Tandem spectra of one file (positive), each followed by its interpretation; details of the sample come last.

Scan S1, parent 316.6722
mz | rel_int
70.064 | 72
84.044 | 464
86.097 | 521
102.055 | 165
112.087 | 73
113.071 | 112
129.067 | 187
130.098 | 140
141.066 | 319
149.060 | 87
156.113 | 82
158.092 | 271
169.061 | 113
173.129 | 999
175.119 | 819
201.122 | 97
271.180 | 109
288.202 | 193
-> Low-mass fragments fit 113.071 C5H9N2O+, 112.087 C5H10N3+, 102.055 C4H8NO2+, 84.044 C4H6NO+. Possible markers: 84.044 (glutamate or glutamine fragment). Eluted at 46 s.

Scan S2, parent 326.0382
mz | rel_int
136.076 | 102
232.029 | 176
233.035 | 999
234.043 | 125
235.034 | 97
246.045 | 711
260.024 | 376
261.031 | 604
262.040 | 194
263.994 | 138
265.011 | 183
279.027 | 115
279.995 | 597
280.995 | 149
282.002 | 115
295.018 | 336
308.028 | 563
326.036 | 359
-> Composition C11H12N5O3S2+; not identified further. Eluted at 142 s.

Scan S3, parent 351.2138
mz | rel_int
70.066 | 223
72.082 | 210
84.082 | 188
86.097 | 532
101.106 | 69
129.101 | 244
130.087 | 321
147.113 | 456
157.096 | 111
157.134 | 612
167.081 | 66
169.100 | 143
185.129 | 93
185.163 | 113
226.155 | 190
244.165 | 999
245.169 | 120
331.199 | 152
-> Low-mass fragments fit 147.113 C6H15N2O2+, 130.087 C6H12NO2+, 86.097 C5H12N+, 70.066 C4H8N+. Possible markers: 86.097 (leucine or isoleucine immonium), 70.066 (proline immonium). Eluted at 151 s.

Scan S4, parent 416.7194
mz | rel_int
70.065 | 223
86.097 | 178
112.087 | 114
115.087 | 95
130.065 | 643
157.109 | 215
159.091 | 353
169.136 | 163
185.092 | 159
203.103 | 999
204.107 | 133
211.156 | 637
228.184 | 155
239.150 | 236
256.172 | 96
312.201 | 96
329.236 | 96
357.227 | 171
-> Low-mass fragments fit 159.091 C10H11N2+, 157.109 C6H13N4O+, 130.065 C9H8N+, 115.087 C5H11N2O+, 112.087 C5H10N3+, 86.097 C5H12N+, 70.065 C4H8N+. Possible markers: 159.091 (tryptophan immonium), 130.065 (indole methylene), 86.097 (leucine or isoleucine immonium). Eluted at 173 s.

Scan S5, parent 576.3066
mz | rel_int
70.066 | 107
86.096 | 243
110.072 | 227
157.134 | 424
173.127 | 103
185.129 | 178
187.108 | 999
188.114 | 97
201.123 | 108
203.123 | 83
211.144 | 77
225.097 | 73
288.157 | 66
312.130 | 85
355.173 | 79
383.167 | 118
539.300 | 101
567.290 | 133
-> Low-mass fragments fit 157.134 C8H17N2O+, 110.072 C5H8N3+, 86.096 C5H12N+. Possible markers: 110.072 (histidine immonium), 86.096 (leucine or isoleucine immonium). Eluted at 178 s.

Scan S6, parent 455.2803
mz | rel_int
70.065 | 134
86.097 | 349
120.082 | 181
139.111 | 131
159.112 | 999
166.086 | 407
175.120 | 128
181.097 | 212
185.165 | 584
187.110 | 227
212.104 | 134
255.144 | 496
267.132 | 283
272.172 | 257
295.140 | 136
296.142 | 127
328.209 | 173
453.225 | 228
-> Low-mass fragments fit 86.097 C5H12N+, 70.065 C4H8N+. Possible markers: 86.097 (leucine or isoleucine immonium). Eluted at 187 s.

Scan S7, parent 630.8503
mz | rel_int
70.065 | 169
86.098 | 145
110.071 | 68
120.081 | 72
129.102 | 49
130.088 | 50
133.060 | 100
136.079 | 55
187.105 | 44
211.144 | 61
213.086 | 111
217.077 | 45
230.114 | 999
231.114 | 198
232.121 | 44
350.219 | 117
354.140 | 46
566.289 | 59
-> Low-mass fragments fit 120.081 C8H10N+, 70.065 C4H8N+. Possible markers: 70.065 (proline immonium). Eluted at 199 s.

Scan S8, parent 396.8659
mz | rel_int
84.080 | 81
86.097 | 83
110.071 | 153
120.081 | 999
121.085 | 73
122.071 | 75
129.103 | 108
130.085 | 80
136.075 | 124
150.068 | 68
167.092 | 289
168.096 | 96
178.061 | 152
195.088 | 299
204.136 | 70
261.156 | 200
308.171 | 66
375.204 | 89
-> Low-mass fragments fit 167.092 C7H11N4O+, 136.075 C8H10NO+, 122.071 C6H8N3+, 120.081 C8H10N+, 110.071 C5H8N3+, 86.097 C5H12N+. Possible markers: 120.081 (phenylalanine immonium), 110.071 (histidine immonium). Eluted at 201 s.

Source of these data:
Organism or sample type: Acinonyx jubatus
Mass spectrometer: maXis
Treatment: diet transition phase 2
Method: C18 UHPLC, maXis Q-TOF, positive mode
Extract: 50% methanol
Material: feces
Title: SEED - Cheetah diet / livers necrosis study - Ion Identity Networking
Keywords: cheetah, liver, diet, food, fecal
MassIVE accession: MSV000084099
